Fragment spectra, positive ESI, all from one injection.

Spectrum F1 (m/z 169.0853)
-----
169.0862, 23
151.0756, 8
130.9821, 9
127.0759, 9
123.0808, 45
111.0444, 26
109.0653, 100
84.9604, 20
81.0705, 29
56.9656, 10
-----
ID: Likely formula C9H12O3 ([M+H]+, ion C9H13O3+).
Peaks: m/z 169.0862 precursor; m/z 151.0756 C9H11O2+ (H2O lost); m/z 127.0759 C7H11O2+ (C2H2O lost); m/z 123.0808 C8H11O+ (CH2O2 lost); m/z 111.0444 C6H7O2+ (C3H6O lost); m/z 109.0653 C7H9O+ (C2H4O2 lost); m/z 81.0705 C6H9+ (C3H4O3 lost)
Chance of each structure for C9H12O3 [M+H]+: 3-methyl-2-(3-oxobutyl)-2H-furan-5-one, CC(=O)CCC1OC(=O)C=C1C 0.18; 3,5-dimethyl-5-(2-oxopropyl)furan-2-one, CC(=O)CC1(C)C=C(C)C(=O)O1 0.14; CC(=O)CCC1=C(C)COC1=O (in silico) 0.07; CC(=O)CC1OC(=O)C(C)=C1C (in silico) 0.03; something else 0.58

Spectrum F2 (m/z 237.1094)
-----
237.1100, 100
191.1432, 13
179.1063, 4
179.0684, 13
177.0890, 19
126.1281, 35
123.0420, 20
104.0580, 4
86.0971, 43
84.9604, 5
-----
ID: Neutral losses: C2H4O2 to 177.0890.

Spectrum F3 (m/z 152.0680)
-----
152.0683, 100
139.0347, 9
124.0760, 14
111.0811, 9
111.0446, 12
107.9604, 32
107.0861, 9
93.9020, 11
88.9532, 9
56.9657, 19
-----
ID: Ion formula C6H11NNaO2+; adduct and structure open. This ion alone may not settle the call.

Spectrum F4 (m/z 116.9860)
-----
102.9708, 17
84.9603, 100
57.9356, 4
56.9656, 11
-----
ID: Reads as inorganic or metal-containing ion.

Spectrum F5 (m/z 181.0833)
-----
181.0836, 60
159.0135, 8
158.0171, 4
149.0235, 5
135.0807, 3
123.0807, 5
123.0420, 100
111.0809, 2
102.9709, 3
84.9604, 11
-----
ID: Tentative composition C8H14NaO3+.
Peaks: m/z 181.0836 precursor; m/z 123.0807 C8H11O+ (H3NaO2 lost); m/z 123.0420 C5H8NaO2+ (C3H6O lost)
Chance of each structure for C8H14O3 [M+Na]+: 1-hydroxypropyl 2-methylbut-2-enoate, CC=C(C)C(=O)OC(O)CC 0.27; 4-hydroxy-4-methylheptane-2,6-dione, CC(=O)CC(C)(O)CC(C)=O 0.09; 1-hydroxypropyl 3-methylbut-2-enoate, CCC(O)OC(=O)C=C(C)C 0.07; 6-hydroxy-6-methylheptane-2,4-dione, CC(=O)CC(=O)CC(C)(C)O 0.06; something else 0.51

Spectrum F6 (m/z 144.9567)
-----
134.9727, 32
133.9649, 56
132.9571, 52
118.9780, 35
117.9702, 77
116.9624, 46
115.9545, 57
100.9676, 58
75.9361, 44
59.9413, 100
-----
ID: Reads as inorganic or metal-containing ion.

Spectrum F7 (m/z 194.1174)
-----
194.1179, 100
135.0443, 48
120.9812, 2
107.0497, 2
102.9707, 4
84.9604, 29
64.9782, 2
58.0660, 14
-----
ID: [M]+ of C11H16NO2; best candidate, uncertain: (4-carboxyphenyl)methyl-trimethylazanium, C[N+](C)(C)Cc1ccc(C(=O)O)cc1.
Peaks: m/z 194.1179 precursor; m/z 135.0443 C8H7O2+ (C3H9N lost); m/z 58.0660 C3H8N+
Chance of each structure for C11H16NO2 [M]+: (4-carboxyphenyl)methyl-trimethylazanium, C[N+](C)(C)Cc1ccc(C(=O)O)cc1 0.53; (3-carboxyphenyl)methyl-trimethylazanium, C[N+](C)(C)Cc1cccc(C(=O)O)c1 0.05; something else 0.42

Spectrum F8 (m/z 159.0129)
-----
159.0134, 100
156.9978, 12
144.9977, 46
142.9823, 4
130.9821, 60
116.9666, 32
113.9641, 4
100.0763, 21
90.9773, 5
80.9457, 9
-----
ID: Reads as inorganic or metal-containing ion.

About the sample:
Mass spectrometer: Q Exactive
Preparation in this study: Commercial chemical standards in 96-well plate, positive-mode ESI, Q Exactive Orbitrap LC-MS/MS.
Sample metadata: material: N,N,N-TRIMETHYLLYSINE; method: positive ESI, Q Exactive Orbitrap; run type: standard
Dataset: MSMS-Chooser - GNPS00005
